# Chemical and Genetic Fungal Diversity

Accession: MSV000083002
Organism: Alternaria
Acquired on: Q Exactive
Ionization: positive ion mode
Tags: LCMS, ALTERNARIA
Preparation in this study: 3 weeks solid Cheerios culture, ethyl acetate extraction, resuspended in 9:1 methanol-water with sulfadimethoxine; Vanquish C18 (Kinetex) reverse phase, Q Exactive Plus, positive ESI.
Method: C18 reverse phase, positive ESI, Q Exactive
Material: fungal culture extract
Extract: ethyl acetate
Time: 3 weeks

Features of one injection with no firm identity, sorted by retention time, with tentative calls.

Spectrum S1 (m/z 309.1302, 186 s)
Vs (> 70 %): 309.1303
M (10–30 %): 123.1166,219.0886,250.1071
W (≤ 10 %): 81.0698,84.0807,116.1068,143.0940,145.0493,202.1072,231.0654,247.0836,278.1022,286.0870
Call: Small ions: 145.0493 C6H9O4+, 123.1166 C9H15+, 116.1068 C6H14NO+, 84.0807 C5H10N+, 81.0698 C6H9+.

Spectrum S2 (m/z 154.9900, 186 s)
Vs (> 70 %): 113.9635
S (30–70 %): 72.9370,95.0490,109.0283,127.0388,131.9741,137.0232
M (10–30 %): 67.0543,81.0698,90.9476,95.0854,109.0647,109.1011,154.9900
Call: Reads as iron adduct ion (FeC4H7N2O+). Estimated probability 0.93.

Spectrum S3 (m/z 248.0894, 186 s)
Vs (> 70 %): 248.0890 [C11H15NNaO4+ (precursor)]
M (10–30 %): 188.0702 [C11H10NO2+ (loss of H5NaO2)]
W (≤ 10 %): 70.0651 [C4H8N+],86.0598 [C4H8NO+],120.0806 [C8H10N+],121.0840,130.0649 [C9H8N+],133.0647 [C9H9O+],159.0914,161.0592 [C10H9O2+ (loss of CH6NNaO2)],177.0547 [C10H9O3+ (loss of CH6NNaO)],201.1023,202.0859,230.0803
Call: Tentative composition C11H15NNaO4+. Another ion of the same compound would help confirm this. Estimated probability 0.67.
